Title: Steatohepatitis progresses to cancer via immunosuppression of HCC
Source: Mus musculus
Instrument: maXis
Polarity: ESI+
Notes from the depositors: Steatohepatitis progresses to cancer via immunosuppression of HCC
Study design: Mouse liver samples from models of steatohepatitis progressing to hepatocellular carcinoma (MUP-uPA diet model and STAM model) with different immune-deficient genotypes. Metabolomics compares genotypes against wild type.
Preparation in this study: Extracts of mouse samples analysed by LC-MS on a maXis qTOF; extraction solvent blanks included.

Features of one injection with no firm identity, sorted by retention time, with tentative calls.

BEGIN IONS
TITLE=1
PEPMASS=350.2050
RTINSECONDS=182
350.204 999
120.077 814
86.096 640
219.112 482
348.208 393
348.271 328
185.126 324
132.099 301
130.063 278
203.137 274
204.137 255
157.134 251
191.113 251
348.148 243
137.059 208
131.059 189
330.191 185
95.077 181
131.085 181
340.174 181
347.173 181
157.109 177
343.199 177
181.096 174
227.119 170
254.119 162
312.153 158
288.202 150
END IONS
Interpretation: Tentatively Ala-Leu-Phe, CC(C)CC(NC(=O)C(C)N)C(=O)NC(Cc1ccccc1)C(=O)O or a related isomer (C18H27N3O4, [M+H]+). Likely class: Polypeptides. A better scan would help confirm this.
Structure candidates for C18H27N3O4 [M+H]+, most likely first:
- 36% Ala-Leu-Phe, CC(C)CC(NC(=O)C(C)N)C(=O)NC(Cc1ccccc1)C(=O)O
- 4% Ala-Ile-Phe, CCC(C)C(NC(=O)C(C)N)C(=O)NC(Cc1ccccc1)C(=O)O
- 3% Ala-Phe-Leu, CC(C)CC(NC(=O)C(Cc1ccccc1)NC(=O)C(C)N)C(=O)O
- 57% none of these
Fragment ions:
- 86.096 C5H12N+
- 130.063 C9H8N+
- 131.059 C8H7N2+
- 131.085 C10H11+
- 137.059 C8H9O2+
- 181.096 C9H13N2O2+
- 185.126 C9H17N2O2+
- 203.137 C9H19N2O3+
- 204.137 C13H18NO+
- 219.112 C12H15N2O2+
- 350.204 C18H28N3O4+ precursor

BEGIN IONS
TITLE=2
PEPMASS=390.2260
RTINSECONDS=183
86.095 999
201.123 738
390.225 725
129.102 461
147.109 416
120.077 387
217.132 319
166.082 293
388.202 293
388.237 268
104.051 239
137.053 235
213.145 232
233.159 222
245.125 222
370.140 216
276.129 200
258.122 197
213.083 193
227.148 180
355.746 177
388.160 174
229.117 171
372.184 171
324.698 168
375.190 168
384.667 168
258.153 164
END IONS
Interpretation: Small ions: 129.102 C6H13N2O+, 86.095 C5H12N+. Commonly read as 86.095 (leucine or isoleucine immonium), though other structures fit.

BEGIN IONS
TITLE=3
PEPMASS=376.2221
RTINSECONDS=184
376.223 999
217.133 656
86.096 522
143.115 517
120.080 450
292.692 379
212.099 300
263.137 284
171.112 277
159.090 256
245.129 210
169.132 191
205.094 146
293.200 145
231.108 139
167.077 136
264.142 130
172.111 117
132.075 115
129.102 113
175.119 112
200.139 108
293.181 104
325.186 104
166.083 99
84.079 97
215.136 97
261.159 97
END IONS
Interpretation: Likely formula C20H29N3O4 ([M+H]+, ion C20H30N3O4+). A better scan would help confirm this.
Structure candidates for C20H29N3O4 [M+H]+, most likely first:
- 15% Leu-Phe-Pro, CC(C)CC(N)C(=O)NC(Cc1ccccc1)C(=O)N1CCCC1C(=O)O
- 10% Leu-Pro-Phe, CC(C)CC(N)C(=O)N1CCCC1C(=O)NC(Cc1ccccc1)C(=O)O
- 8% Ile-Phe-Pro, CCC(C)C(N)C(=O)NC(Cc1ccccc1)C(=O)N1CCCC1C(=O)O
- 4% CC(C)CC(N)C(=O)N1CCC(C(=O)NC(C(=O)O)c2ccccc2)CC1
- 3% Ile-Pro-Phe, CCC(C)C(N)C(=O)N1CCCC1C(=O)NC(Cc1ccccc1)C(=O)O
- 60% none of these
Fragment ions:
- 84.079 C5H10N+
- 86.096 C5H12N+
- 120.080 C8H10N+
- 129.102 C6H13N2O+
- 132.075 C4H10N3O2+
- 143.115 C7H15N2O+
- 159.090 C10H11N2+
- 169.132 C9H17N2O+
- 171.112 C8H15N2O2+
- 172.111 C12H14N+
- 205.094 C11H13N2O2+
- 212.099 C9H14N3O3+
- 215.136 C10H19N2O3+
- 217.133 C13H17N2O+
- 231.108 C13H15N2O2+
- 245.129 C19H17+
- 261.159 C15H21N2O2+
- 263.137 C14H19N2O3+
- 293.181 C16H25N2O3+
- 376.223 C20H30N3O4+ precursor

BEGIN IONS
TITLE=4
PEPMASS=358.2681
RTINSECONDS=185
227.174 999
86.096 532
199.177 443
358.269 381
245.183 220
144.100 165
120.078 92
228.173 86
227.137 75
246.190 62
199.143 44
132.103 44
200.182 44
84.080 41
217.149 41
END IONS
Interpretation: Likely formula C18H35N3O4 ([M+H]+, ion C18H36N3O4+).
Structure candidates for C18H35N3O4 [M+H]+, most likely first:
- 14% Leu-leu-leu, CC(C)CC(N)C(=O)NC(CC(C)C)C(=O)NC(CC(C)C)C(=O)O
- 4% Ile-Ile-Ile, CCC(C)C(N)C(=O)NC(C(=O)NC(C(=O)O)C(C)CC)C(C)CC
- 3% Ile-Leu-Leu, CCC(C)C(N)C(=O)NC(CC(C)C)C(=O)NC(CC(C)C)C(=O)O
- 3% Leu-Ile-Leu, CCC(C)C(NC(=O)C(N)CC(C)C)C(=O)NC(CC(C)C)C(=O)O
- 76% none of these
Fragment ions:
- 84.080 C5H10N+
- 86.096 C5H12N+
- 120.078 C8H10N+
- 144.100 C7H14NO2+
- 199.143 C10H19N2O2+
- 199.177 C11H23N2O+
- 227.137 C11H19N2O3+
- 227.174 C12H23N2O2+
- 228.173 C16H22N+
- 245.183 C12H25N2O3+
- 358.269 C18H36N3O4+ precursor

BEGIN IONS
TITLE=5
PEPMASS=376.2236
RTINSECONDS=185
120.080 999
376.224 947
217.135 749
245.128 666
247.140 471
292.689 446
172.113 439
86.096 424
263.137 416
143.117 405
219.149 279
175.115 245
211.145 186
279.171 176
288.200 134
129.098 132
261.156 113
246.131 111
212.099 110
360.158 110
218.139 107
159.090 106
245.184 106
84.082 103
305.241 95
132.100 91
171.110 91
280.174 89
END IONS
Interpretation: Small ions: 120.080 C8H10N+, 86.096 C5H12N+, 84.082 C5H10N+. Commonly read as 120.080 (phenylalanine immonium), 86.096 (leucine or isoleucine immonium), though other structures fit. Tentative formulas, best first: C17H34N3O4S+ (81% of fragment height).

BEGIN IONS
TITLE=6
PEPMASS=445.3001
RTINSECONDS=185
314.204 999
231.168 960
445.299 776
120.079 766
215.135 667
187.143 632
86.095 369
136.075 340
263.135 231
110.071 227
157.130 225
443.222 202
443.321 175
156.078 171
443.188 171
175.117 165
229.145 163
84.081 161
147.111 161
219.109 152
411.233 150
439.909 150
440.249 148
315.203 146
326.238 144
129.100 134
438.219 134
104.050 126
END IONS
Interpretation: Small ions: 86.095 C5H12N+, 84.081 C5H10N+. Commonly read as 86.095 (leucine or isoleucine immonium), 84.081 (lysine or pipecolate immonium), though other structures fit.

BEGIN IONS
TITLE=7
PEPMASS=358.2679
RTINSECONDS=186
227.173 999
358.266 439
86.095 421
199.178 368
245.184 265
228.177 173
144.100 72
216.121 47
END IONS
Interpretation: Likely formula C18H35N3O4 ([M+H]+, ion C18H36N3O4+).
Structure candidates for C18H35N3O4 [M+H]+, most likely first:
- 14% Leu-leu-leu, CC(C)CC(N)C(=O)NC(CC(C)C)C(=O)NC(CC(C)C)C(=O)O
- 4% Ile-Ile-Ile, CCC(C)C(N)C(=O)NC(C(=O)NC(C(=O)O)C(C)CC)C(C)CC
- 3% Ile-Leu-Leu, CCC(C)C(N)C(=O)NC(CC(C)C)C(=O)NC(CC(C)C)C(=O)O
- 3% Leu-Ile-Leu, CCC(C)C(NC(=O)C(N)CC(C)C)C(=O)NC(CC(C)C)C(=O)O
- 76% none of these
Fragment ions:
- 86.095 C5H12N+
- 144.100 C7H14NO2+
- 199.178 C11H23N2O+
- 216.121 C10H18NO4+
- 227.173 C12H23N2O2+
- 245.184 C12H25N2O3+
- 358.266 C18H36N3O4+ precursor

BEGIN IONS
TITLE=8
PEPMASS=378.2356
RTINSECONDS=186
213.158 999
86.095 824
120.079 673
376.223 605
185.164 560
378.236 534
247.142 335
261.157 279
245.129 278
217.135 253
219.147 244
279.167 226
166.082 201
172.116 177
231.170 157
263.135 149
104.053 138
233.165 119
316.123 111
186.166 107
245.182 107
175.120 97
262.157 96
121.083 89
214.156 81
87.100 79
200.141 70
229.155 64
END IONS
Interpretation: Tentatively Val-Leu-Phe, CC(C)CC(NC(=O)C(N)C(C)C)C(=O)NC(Cc1ccccc1)C(=O)O or a related isomer (C20H31N3O4, [M+H]+). Likely class: Polypeptides.
Structure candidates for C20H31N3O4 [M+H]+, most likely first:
- 15% Leu-Val-Phe, CC(C)CC(N)C(=O)NC(C(=O)NC(Cc1ccccc1)C(=O)O)C(C)C
- 8% Ile-Val-Phe, CCC(C)C(N)C(=O)NC(C(=O)NC(Cc1ccccc1)C(=O)O)C(C)C
- 5% Val-Ile-Phe, CCC(C)C(NC(=O)C(N)C(C)C)C(=O)NC(Cc1ccccc1)C(=O)O
- 4% Val-Leu-Phe, CC(C)CC(NC(=O)C(N)C(C)C)C(=O)NC(Cc1ccccc1)C(=O)O
- 68% none of these
Fragment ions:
- 86.095 C5H12N+
- 120.079 C8H10N+
- 175.120 C11H15N2+
- 185.164 C10H21N2O+
- 200.141 C14H18N+
- 213.158 C11H21N2O2+
- 214.156 C15H20N+
- 219.147 C13H19N2O+
- 233.165 C14H21N2O+
- 245.129 C19H17+
- 245.182 C12H25N2O3+
- 247.142 C14H19N2O2+
- 261.157 C15H21N2O2+
- 262.157 C19H20N+
- 263.135 C14H19N2O3+
- 279.167 C15H23N2O3+
- 378.236 C20H32N3O4+ precursor

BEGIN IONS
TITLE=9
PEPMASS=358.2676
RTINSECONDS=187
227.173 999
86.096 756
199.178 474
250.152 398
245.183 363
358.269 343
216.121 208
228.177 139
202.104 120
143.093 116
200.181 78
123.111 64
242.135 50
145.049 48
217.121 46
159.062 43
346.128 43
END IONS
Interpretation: Likely formula C18H35N3O4 ([M+H]+, ion C18H36N3O4+).
Structure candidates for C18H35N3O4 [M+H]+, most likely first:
- 14% Leu-leu-leu, CC(C)CC(N)C(=O)NC(CC(C)C)C(=O)NC(CC(C)C)C(=O)O
- 4% Ile-Ile-Ile, CCC(C)C(N)C(=O)NC(C(=O)NC(C(=O)O)C(C)CC)C(C)CC
- 3% Ile-Leu-Leu, CCC(C)C(N)C(=O)NC(CC(C)C)C(=O)NC(CC(C)C)C(=O)O
- 3% Leu-Ile-Leu, CCC(C)C(NC(=O)C(N)CC(C)C)C(=O)NC(CC(C)C)C(=O)O
- 76% none of these
Fragment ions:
- 86.096 C5H12N+
- 145.049 C6H9O4+
- 199.178 C11H23N2O+
- 202.104 C9H16NO4+
- 216.121 C10H18NO4+
- 227.173 C12H23N2O2+
- 242.135 C12H20NO4+
- 245.183 C12H25N2O3+
- 358.269 C18H36N3O4+ precursor

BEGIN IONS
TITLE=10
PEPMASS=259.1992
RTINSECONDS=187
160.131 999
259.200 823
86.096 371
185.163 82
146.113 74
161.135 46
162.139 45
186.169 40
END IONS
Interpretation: Likely formula C13H26N2O3 ([M+H]+, ion C13H27N2O3+). Likely class: Carboxylic acids and derivatives. A better scan would help confirm this.
Fragment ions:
- 86.096 C5H12N+
- 160.131 C8H18NO2+
- 185.163 C10H21N2O+
- 259.200 C13H27N2O3+ precursor

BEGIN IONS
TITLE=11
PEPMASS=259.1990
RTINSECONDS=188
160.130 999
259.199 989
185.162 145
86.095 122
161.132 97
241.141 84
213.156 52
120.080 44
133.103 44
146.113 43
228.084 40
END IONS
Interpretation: Likely formula C13H26N2O3 ([M+H]+, ion C13H27N2O3+).

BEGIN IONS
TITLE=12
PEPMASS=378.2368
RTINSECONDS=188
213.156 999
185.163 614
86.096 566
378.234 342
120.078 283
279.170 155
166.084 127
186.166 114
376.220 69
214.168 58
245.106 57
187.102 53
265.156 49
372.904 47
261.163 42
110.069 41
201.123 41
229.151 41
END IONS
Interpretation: Tentatively Val-Leu-Phe, CC(C)CC(NC(=O)C(N)C(C)C)C(=O)NC(Cc1ccccc1)C(=O)O or a related isomer (C20H31N3O4, [M+H]+). Likely class: Polypeptides.
Structure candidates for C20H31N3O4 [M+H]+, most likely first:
- 15% Leu-Val-Phe, CC(C)CC(N)C(=O)NC(C(=O)NC(Cc1ccccc1)C(=O)O)C(C)C
- 8% Ile-Val-Phe, CCC(C)C(N)C(=O)NC(C(=O)NC(Cc1ccccc1)C(=O)O)C(C)C
- 5% Val-Ile-Phe, CCC(C)C(NC(=O)C(N)C(C)C)C(=O)NC(Cc1ccccc1)C(=O)O
- 4% Val-Leu-Phe, CC(C)CC(NC(=O)C(N)C(C)C)C(=O)NC(Cc1ccccc1)C(=O)O
- 68% none of these
Fragment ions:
- 86.096 C5H12N+
- 110.069 C5H8N3+
- 120.078 C8H10N+
- 166.084 C9H12NO2+
- 185.163 C10H21N2O+
- 201.123 C9H17N2O3+
- 213.156 C11H21N2O2+
- 229.151 C11H21N2O3+
- 265.156 C19H21O+
- 378.234 C20H32N3O4+ precursor

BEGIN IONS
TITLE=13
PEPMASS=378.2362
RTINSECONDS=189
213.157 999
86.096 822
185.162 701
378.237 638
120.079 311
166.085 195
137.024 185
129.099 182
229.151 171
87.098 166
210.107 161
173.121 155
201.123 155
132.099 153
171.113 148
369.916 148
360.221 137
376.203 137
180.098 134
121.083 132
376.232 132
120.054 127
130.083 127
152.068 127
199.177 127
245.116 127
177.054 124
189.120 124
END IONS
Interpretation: Best ion formula, uncertain: C20H32N3O4+. A better scan would help confirm this.
Structure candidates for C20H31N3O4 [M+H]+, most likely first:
- 10% Val-Ile-Phe, CCC(C)C(NC(=O)C(N)C(C)C)C(=O)NC(Cc1ccccc1)C(=O)O
- 6% Ile-Val-Phe, CCC(C)C(N)C(=O)NC(C(=O)NC(Cc1ccccc1)C(=O)O)C(C)C
- 4% Leu-Val-Phe, CC(C)CC(N)C(=O)NC(C(=O)NC(Cc1ccccc1)C(=O)O)C(C)C
- 3% Val-Leu-Phe, CC(C)CC(NC(=O)C(N)C(C)C)C(=O)NC(Cc1ccccc1)C(=O)O
- 77% none of these
Fragment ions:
- 86.096 C5H12N+
- 120.054 C6H6N3+
- 120.079 C8H10N+
- 129.099 C6H13N2O+
- 132.099 C6H14NO2+
- 137.024 C7H5O3+
- 152.068 C8H10NO2+
- 166.085 C9H12NO2+
- 177.054 C10H9O3+
- 185.162 C10H21N2O+
- 189.120 C8H17N2O3+
- 199.177 C11H23N2O+
- 201.123 C9H17N2O3+
- 213.157 C11H21N2O2+
- 229.151 C11H21N2O3+
- 245.116 C15H17O3+
- 378.237 C20H32N3O4+ precursor

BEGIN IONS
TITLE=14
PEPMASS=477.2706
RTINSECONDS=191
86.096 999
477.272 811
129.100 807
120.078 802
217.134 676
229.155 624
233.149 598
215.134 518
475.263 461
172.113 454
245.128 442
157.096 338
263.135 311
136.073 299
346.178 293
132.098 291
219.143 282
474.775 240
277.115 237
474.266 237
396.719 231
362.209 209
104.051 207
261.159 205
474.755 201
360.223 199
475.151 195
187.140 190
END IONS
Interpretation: Small ions: 86.096 C5H12N+. Commonly read as 86.096 (leucine or isoleucine immonium), though other structures fit.

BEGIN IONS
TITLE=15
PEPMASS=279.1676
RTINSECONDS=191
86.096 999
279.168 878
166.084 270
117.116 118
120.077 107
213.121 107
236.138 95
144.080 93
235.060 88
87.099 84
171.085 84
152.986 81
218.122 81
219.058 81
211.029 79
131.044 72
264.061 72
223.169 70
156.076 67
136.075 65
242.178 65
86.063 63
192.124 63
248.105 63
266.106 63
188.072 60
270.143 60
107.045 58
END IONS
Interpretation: Likely formula C15H22N2O3 ([M+H]+, ion C15H23N2O3+). Likely class: Carboxylic acids and derivatives.
Structure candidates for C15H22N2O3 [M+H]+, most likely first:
- 5% H-Ile-Phe, CCC(C)C(N)C(=O)NC(Cc1ccccc1)C(=O)O
- 5% H-Leu-Phe-OH, CC(C)CC(N)C(=O)NC(Cc1ccccc1)C(=O)O
- 90% none of these
Fragment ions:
- 86.096 C5H12N+
- 107.045 C2H7N2O3+
- 131.044 C4H7N2O3+
- 136.075 C8H10NO+
- 144.080 C10H10N+
- 166.084 C9H12NO2+
- 213.121 C10H17N2O3+
- 223.169 C14H23O2+
- 279.168 C15H23N2O3+ precursor

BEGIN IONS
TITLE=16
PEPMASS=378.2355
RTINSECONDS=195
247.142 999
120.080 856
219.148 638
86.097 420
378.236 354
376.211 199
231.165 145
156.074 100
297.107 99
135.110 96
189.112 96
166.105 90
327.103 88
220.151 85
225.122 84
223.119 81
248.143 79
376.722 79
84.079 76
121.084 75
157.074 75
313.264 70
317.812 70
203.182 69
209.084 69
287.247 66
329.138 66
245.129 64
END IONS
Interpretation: Likely formula C20H31N3O4 ([M+H]+, ion C20H32N3O4+).
Structure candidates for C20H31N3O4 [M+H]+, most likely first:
- 31% Phe-Val-Leu, CC(C)CC(NC(=O)C(NC(=O)C(N)Cc1ccccc1)C(C)C)C(=O)O
- 4% Phe-Val-Ile, CCC(C)C(NC(=O)C(NC(=O)C(N)Cc1ccccc1)C(C)C)C(=O)O
- 4% Val-Phe-Leu, CC(C)CC(NC(=O)C(Cc1ccccc1)NC(=O)C(N)C(C)C)C(=O)O
- 61% none of these
Fragment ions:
- 84.079 C5H10N+
- 86.097 C5H12N+
- 120.080 C8H10N+
- 135.110 C5H15N2O2+
- 156.074 C6H10N3O2+
- 157.074 C10H9N2+
- 166.105 C6H16NO4+
- 189.112 C9H17O4+
- 219.148 C13H19N2O+
- 225.122 C11H17N2O3+
- 245.129 C19H17+
- 247.142 C14H19N2O2+
- 287.247 C19H31N2+
- 378.236 C20H32N3O4+ precursor

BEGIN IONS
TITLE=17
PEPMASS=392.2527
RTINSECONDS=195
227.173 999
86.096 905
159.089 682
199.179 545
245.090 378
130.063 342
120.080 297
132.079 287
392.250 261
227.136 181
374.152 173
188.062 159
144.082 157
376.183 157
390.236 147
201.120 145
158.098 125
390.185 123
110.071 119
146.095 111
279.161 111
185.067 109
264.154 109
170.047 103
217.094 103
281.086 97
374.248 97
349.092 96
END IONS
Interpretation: Best ion formula, uncertain: C21H34N3O4+.
Structure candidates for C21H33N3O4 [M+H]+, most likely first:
- 15% Leu-Leu-Phe, CC(C)CC(N)C(=O)NC(CC(C)C)C(=O)NC(Cc1ccccc1)C(=O)O
- 5% Leu-Ile-Phe, CCC(C)C(NC(=O)C(N)CC(C)C)C(=O)NC(Cc1ccccc1)C(=O)O
- 5% Leu-Phe-Leu, CC(C)CC(N)C(=O)NC(Cc1ccccc1)C(=O)NC(CC(C)C)C(=O)O
- 5% Ile-Ile-Phe, CCC(C)C(N)C(=O)NC(C(=O)NC(Cc1ccccc1)C(=O)O)C(C)CC
- 4% CCCCC(N)C(=O)NC(CC(C)C)C(=O)NC(Cc1ccccc1)C(=O)O
- 66% none of these
Fragment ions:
- 86.096 C5H12N+
- 110.071 C5H8N3+
- 120.080 C8H10N+
- 130.063 C9H8N+
- 132.079 C9H10N+
- 146.095 C10H12N+
- 159.089 C10H11N2+
- 199.179 C11H23N2O+
- 201.120 C9H17N2O3+
- 217.094 C12H13N2O2+
- 227.136 C11H19N2O3+
- 227.173 C12H23N2O2+
- 264.154 C15H22NO3+
- 392.250 C21H34N3O4+ precursor

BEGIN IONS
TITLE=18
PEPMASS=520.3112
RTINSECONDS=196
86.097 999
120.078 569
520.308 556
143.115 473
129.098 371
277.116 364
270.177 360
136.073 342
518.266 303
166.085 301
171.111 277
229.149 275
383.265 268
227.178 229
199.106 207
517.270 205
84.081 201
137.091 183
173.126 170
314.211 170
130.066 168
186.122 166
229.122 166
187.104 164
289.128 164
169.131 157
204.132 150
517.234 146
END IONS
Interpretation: Small ions: 86.097 C5H12N+, 84.081 C5H10N+. Commonly read as 86.097 (leucine or isoleucine immonium), 84.081 (lysine or pipecolate immonium), though other structures fit.

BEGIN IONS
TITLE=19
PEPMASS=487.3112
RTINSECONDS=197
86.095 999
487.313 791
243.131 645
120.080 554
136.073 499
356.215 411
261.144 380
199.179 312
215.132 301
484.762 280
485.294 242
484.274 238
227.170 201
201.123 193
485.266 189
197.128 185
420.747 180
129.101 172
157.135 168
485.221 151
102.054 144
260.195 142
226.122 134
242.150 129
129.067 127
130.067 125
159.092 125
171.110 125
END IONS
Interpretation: Likely formula C23H42N4O7 ([M+H]+, ion C23H43N4O7+). A better scan would help confirm this.
Fragment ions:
- 86.095 C5H12N+
- 102.054 C4H8NO2+
- 120.080 C8H10N+
- 129.067 C10H9+
- 129.101 C6H13N2O+
- 171.110 C8H15N2O2+
- 197.128 C10H17N2O2+
- 199.179 C11H23N2O+
- 201.123 C9H17N2O3+
- 226.122 C15H16NO+
- 243.131 C11H19N2O4+
- 260.195 C12H26N3O3+
- 487.313 C23H43N4O7+ precursor
